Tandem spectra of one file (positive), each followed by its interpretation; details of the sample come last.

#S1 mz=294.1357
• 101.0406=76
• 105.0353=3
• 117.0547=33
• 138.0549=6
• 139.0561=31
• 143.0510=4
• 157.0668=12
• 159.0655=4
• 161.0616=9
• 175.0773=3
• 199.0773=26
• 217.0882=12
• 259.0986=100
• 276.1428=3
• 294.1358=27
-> Neutral losses: H2O + NH3 to 259.0986. By mass alone: 117.0547 C5H9O3+. No formula scored well. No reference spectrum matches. RT 57 s.

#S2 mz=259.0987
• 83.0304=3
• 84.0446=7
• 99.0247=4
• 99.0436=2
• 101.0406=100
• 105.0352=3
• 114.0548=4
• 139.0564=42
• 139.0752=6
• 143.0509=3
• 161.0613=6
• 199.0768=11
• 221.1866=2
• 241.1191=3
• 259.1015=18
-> Neutral losses: C2H4O2 to 199.0768. No formula scored well. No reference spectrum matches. RT 57 s.

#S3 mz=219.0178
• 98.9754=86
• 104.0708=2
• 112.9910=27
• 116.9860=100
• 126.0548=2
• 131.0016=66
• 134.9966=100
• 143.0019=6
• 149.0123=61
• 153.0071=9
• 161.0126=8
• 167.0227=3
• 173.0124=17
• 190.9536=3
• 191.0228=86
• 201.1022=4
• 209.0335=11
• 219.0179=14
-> Reads as calcium adduct ion (CaC6H11O6+). RT 58 s.

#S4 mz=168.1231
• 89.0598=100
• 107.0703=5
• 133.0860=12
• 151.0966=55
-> [M+NH4]+ of C6H14O4, probably Triethylene glycol, OCCOCCOCCO. RT 64 s.
Candidates for C6H14O4 [M+NH4]+, with the chance of each: 0.81 Triethylene glycol, OCCOCCOCCO | 0.19 something else
Fragment ions: m/z 89.0598 C4H9O2+ from *CCOCCO | m/z 107.0703 C4H11O3+ from *OCCOCCO | m/z 133.0860 C6H13O3+ (H2O + NH3 lost) | m/z 151.0966 C6H15O4+ (NH3 lost)

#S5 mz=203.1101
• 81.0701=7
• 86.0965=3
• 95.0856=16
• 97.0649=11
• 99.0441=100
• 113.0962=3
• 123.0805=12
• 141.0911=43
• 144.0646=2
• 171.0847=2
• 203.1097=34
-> Tentative composition C10H19O2S+. RT 64 s.
Fragment ions: m/z 81.0701 C6H9+ (C4H10O2S lost) | m/z 95.0856 C7H11+ (C3H8O2S lost) | m/z 97.0649 C6H9O+ (C4H10OS lost) | m/z 99.0441 C5H7O2+ (C5H12S lost) | m/z 123.0805 C8H11O+ (C2H8OS lost) | m/z 141.0911 C8H13O2+ (C2H6S lost) | m/z 203.1097 C10H19O2S+ precursor

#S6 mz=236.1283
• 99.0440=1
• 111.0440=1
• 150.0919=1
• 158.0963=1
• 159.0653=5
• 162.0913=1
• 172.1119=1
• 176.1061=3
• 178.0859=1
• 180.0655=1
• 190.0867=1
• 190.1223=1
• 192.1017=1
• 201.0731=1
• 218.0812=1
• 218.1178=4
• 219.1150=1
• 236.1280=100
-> Composition C13H18NO3+; not identified further. RT 66 s.
Fragment ions: m/z 99.0440 C5H7O2+ (C8H11NO lost) | m/z 111.0440 C6H7O2+ (C7H11NO lost) | m/z 150.0919 C9H12NO+ (C4H6O2 lost) | m/z 158.0963 C11H12N+ (C2H6O3 lost) | m/z 162.0913 C10H12NO+ (C3H6O2 lost) | m/z 172.1119 C12H14N+ (CH2O2 + H2O lost) | m/z 178.0859 C10H12NO2+ (C3H6O lost) | m/z 180.0655 C9H10NO3+ (C4H8 lost) | m/z 190.0867 C11H12NO2+ (C2H6O lost) | m/z 190.1223 C12H16NO+ (CH2O2 lost) | m/z 192.1017 C11H14NO2+ (C2H4O lost) | m/z 218.1178 C13H16NO2+ (H2O lost) | m/z 236.1280 C13H18NO3+ precursor

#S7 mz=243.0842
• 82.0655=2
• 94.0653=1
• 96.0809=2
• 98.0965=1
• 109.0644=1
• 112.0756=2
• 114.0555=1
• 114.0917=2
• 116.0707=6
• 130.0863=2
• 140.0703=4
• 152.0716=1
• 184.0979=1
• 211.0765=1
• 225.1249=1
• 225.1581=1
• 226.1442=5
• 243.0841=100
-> Tentative composition C9H16NaO6+. Another ion of the same compound would help confirm this. RT 69 s.

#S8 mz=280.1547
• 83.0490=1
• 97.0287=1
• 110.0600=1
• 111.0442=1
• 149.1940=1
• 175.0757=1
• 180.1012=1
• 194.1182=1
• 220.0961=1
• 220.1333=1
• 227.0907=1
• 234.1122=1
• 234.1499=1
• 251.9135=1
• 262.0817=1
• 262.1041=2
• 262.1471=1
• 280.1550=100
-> Tentative composition C15H22NO4+. RT 77 s.
Fragment ions: m/z 83.0490 C5H7O+ (C10H15NO3 lost) | m/z 97.0287 C5H5O2+ (C10H17NO2 lost) | m/z 110.0600 C6H8NO+ (C9H14O3 lost) | m/z 111.0442 C6H7O2+ (C9H15NO2 lost) | m/z 175.0757 C11H11O2+ (C4H11NO2 lost) | m/z 180.1012 C10H14NO2+ (C5H8O2 lost) | m/z 194.1182 C11H16NO2+ (C4H6O2 lost) | m/z 220.1333 C13H18NO2+ (C2H4O2 lost) | m/z 234.1122 C13H16NO3+ (C2H6O lost) | m/z 234.1499 C14H20NO2+ (CH2O2 lost) | m/z 280.1550 C15H22NO4+ precursor

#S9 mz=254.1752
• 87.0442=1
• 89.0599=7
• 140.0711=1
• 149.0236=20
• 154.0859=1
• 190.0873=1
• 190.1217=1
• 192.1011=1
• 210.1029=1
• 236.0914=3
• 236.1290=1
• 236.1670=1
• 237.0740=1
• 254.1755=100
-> Tentative composition C14H24NO3+. A better scan would help confirm this. RT 88 s.

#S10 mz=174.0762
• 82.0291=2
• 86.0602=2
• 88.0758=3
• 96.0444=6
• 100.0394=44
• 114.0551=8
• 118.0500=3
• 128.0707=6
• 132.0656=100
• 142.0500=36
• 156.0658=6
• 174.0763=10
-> Likely formula C7H11NO4 ([M+H]+, ion C7H12NO4+). RT 94 s.
Fragment ions: m/z 96.0444 C5H6NO+ (C2H6O3 lost) | m/z 100.0394 C4H6NO2+ (C3H6O2 lost) | m/z 114.0551 C5H8NO2+ (C2H4O2 lost) | m/z 128.0707 C6H10NO2+ (CH2O2 lost) | m/z 132.0656 C5H10NO3+ (C2H2O lost) | m/z 142.0500 C6H8NO3+ (CH4O lost) | m/z 156.0658 C7H10NO3+ (H2O lost) | m/z 174.0763 C7H12NO4+ precursor

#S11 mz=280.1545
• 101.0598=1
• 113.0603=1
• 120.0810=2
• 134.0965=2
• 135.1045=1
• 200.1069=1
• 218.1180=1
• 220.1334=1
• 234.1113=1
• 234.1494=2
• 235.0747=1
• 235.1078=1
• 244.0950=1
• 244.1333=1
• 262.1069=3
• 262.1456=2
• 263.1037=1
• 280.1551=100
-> Tentative composition C15H22NO4+. RT 98 s.
Fragment ions: m/z 101.0598 C5H9O2+ (C10H13NO2 lost) | m/z 113.0603 C6H9O2+ (C9H13NO2 lost) | m/z 120.0810 C8H10N+ (C7H12O4 lost) | m/z 134.0965 C9H12N+ (C6H10O4 lost) | m/z 135.1045 C9H13N+• | m/z 200.1069 C13H14NO+ (C2H8O3 lost) | m/z 218.1180 C13H16NO2+ (C2H6O2 lost) | m/z 220.1334 C13H18NO2+ (C2H4O2 lost) | m/z 234.1494 C14H20NO2+ (CH2O2 lost) | m/z 244.1333 C15H18NO2+ (2 H2O lost) | m/z 280.1551 C15H22NO4+ precursor

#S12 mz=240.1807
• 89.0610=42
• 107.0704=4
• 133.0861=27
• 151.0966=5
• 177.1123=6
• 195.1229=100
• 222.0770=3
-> [M+NH4]+ of C10H22O5, probably 3,6,9,12-Tetraoxatetradecan-1-ol, CCOCCOCCOCCOCCO. RT 106 s.
Candidates for C10H22O5 [M+NH4]+, with the chance of each: 0.73 3,6,9,12-Tetraoxatetradecan-1-ol, CCOCCOCCOCCOCCO | 0.27 something else
Fragment ions: m/z 151.0966 C6H15O4+ from *OCCOCCOCCO | m/z 177.1123 C8H17O4+ (C2H9NO lost) | m/z 195.1229 C8H19O5+ (C2H7N lost)

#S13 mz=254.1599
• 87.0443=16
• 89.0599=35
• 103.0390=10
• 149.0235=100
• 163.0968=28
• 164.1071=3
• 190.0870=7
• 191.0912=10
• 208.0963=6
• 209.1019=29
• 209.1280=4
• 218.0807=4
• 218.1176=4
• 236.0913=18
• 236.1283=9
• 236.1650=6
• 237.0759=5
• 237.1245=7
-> Tentative composition C10H24NO6+. RT 113 s.

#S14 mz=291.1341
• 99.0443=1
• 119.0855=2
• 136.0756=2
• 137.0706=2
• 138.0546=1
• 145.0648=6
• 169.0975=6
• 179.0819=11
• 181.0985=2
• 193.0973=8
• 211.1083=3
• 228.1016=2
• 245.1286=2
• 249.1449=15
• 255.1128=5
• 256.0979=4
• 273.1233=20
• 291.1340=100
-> Likely formula C15H18N2O4 ([M+H]+, ion C15H19N2O4+). RT 114 s.
Fragment ions: m/z 99.0443 C5H7O2+ (C10H12N2O2 lost) | m/z 119.0855 C9H11+ (C6H8N2O4 lost) | m/z 136.0756 C8H10NO+ (C7H9NO3 lost) | m/z 137.0706 C7H9N2O+ (C8H10O3 lost) | m/z 138.0546 C7H8NO2+ (C8H11NO2 lost) | m/z 145.0648 C10H9O+ (C5H10N2O3 lost) | m/z 169.0975 C8H13N2O2+ (C7H6O2 lost) | m/z 179.0819 C9H11N2O2+ (C6H8O2 lost) | m/z 193.0973 C10H13N2O2+ (C5H6O2 lost) | m/z 211.1083 C10H15N2O3+ (C5H4O lost) | m/z 228.1016 C14H14NO2+ (CH5NO2 lost) | m/z 245.1286 C14H17N2O2+ (CH2O2 lost) | m/z 255.1128 C15H15N2O2+ (2 H2O lost) | m/z 256.0979 C15H14NO3+ (H2O + NH3 lost) | m/z 273.1233 C15H17N2O3+ (H2O lost) | m/z 291.1340 C15H19N2O4+ precursor

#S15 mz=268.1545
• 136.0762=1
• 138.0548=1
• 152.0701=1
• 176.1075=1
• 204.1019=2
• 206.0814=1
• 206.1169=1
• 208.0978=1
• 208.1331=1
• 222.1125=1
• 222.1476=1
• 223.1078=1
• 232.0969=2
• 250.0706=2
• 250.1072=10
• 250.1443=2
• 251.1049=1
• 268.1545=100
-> Composition C14H22NO4+; not identified further. RT 116 s.

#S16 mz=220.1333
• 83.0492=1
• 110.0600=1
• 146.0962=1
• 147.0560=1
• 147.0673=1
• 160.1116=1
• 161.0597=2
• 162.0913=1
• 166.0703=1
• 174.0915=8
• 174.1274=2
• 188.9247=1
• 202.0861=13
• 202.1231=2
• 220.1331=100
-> Composition C13H18NO2+; not identified further. RT 123 s.
Fragment ions: m/z 83.0492 C5H7O+ (C8H11NO lost) | m/z 110.0600 C6H8NO+ (C7H10O lost) | m/z 146.0962 C10H12N+ (C3H6O2 lost) | m/z 160.1116 C11H14N+ (C2H4O2 lost) | m/z 161.0597 C10H9O2+ (C3H9N lost) | m/z 162.0913 C10H12NO+ (C3H6O lost) | m/z 174.0915 C11H12NO+ (C2H6O lost) | m/z 174.1274 C12H16N+ (CH2O2 lost) | m/z 202.1231 C13H16NO+ (H2O lost) | m/z 220.1331 C13H18NO2+ precursor

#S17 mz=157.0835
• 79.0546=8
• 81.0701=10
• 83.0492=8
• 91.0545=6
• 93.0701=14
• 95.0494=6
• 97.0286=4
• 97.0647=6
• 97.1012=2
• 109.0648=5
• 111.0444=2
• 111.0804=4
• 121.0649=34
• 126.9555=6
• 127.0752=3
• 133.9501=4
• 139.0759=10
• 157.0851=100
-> Composition C6H14NaO3+; not identified further. Another ion of the same compound would help confirm this. RT 126 s.

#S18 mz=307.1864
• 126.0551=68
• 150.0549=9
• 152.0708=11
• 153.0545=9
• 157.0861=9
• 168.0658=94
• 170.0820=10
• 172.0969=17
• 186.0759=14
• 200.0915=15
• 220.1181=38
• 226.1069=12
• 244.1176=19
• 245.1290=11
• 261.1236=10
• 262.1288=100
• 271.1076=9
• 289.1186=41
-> Neutral losses: C2H7N to 262.1288. By mass alone: 172.0969 C8H14NO3+, 157.0861 C8H13O3+. No formula scored well. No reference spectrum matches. RT 128 s.

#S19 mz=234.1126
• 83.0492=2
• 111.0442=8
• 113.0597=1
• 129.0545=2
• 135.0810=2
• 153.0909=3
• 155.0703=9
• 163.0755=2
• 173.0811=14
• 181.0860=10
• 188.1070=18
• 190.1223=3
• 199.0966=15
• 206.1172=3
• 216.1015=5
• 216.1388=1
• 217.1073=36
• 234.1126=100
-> Tentative composition C13H16NO3+. RT 128 s.

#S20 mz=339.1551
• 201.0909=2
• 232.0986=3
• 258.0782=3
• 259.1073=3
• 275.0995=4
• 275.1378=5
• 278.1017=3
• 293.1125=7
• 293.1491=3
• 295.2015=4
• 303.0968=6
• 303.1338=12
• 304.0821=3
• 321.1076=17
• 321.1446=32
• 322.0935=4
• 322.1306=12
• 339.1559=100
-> Tentative composition C16H23N2O6+. This spectrum alone may not be enough to confirm it. RT 130 s.

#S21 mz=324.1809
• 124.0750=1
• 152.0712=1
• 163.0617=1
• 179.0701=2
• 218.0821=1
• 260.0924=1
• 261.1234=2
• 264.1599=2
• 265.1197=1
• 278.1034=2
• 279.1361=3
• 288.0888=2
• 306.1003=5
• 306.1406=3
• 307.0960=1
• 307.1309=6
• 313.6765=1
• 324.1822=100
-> Tentative composition C17H26NO5+. RT 130 s.

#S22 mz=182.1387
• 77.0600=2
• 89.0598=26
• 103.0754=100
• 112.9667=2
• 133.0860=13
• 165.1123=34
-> [M+NH4]+ of C7H16O4, probably Triethylene glycol monomethyl ether, COCCOCCOCCO. Class: Organooxygen compounds. RT 133 s.
Candidates for C7H16O4 [M+NH4]+, with the chance of each: 0.80 Triethylene glycol monomethyl ether, COCCOCCOCCO | 0.20 something else
Fragment ions: m/z 89.0598 C4H9O2+ (C3H11NO2 lost) | m/z 103.0754 C5H11O2+ from *CCOCCOC | m/z 133.0860 C6H13O3+ (CH7NO lost) | m/z 165.1123 C7H17O4+ (NH3 lost)

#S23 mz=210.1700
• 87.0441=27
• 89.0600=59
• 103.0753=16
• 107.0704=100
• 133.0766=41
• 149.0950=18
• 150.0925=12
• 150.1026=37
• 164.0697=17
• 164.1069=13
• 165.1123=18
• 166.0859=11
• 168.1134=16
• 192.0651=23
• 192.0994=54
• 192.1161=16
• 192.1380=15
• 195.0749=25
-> Neutral losses: C2H7N to 165.1123. By mass alone: 165.1123 C7H17O4+, 150.1026 C8H12N3+, 107.0704 C4H11O3+. No formula scored well. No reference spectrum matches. RT 133 s.

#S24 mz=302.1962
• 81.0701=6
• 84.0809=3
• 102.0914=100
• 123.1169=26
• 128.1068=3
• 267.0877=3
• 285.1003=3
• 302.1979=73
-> [M+H]+ of C15H27NO5; best candidate, uncertain: CC1(C)CC(OC(=O)CCC(=O)O)CC(C)(C)N1CCO. RT 135 s.
Candidates for C15H27NO5 [M+H]+, with the chance of each: 0.65 CC1(C)CC(OC(=O)CCC(=O)O)CC(C)(C)N1CCO | 0.05 CC1(C)CC(O)CC(C)(C)N1CCOC(=O)CCC(=O)O | 0.04 CCON1C(C)(C)CC(OC(=O)CCC(=O)O)CC1(C)C | 0.03 CC(O)N1C(C)(C)CC(OC(=O)CCC(=O)O)CC1(C)C | 0.23 something else
Fragment ions: m/z 81.0701 C6H9+ | m/z 102.0914 C5H12NO+ | m/z 123.1169 C9H15+ (C6H13NO5 lost) | m/z 302.1979 C15H28NO5+ precursor

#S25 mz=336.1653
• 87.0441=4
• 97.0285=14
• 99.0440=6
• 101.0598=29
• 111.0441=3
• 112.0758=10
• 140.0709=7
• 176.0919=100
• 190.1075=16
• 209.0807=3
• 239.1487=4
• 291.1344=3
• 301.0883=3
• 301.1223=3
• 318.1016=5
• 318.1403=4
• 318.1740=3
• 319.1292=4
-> Tentative composition C14H26NO8+. RT 137 s.
Fragment ions: m/z 87.0441 C4H7O2+ | m/z 97.0285 C5H5O2+ | m/z 99.0440 C5H7O2+ | m/z 101.0598 C5H9O2+ | m/z 112.0758 C6H10NO+ | m/z 140.0709 C7H10NO2+ (C7H16O6 lost) | m/z 176.0919 C7H14NO4+ (C7H12O4 lost) | m/z 190.1075 C8H16NO4+ (C6H10O4 lost)

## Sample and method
Source given for the study: environmental samples
MS platform: Q Exactive
Material: reef water dissolved organic matter
Setting: coral reef
Project: Moorea2021 Diel PearlJam Recharge
